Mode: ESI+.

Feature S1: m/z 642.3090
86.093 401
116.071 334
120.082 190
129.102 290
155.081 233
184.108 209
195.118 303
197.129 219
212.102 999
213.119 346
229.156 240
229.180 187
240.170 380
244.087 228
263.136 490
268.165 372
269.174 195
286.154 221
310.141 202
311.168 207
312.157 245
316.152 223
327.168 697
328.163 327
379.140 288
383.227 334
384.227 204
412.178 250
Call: Low-mass fragments fit 116.071 C5H10NO2+. Retention 3.2 min.

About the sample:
Study organism: Homo sapiens
MS platform: maXis
Preparation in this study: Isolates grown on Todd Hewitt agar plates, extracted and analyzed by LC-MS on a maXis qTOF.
Medium: Todd Hewitt agar
Material: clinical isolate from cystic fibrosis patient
Title: CF Strains Todd Hewitt Agar
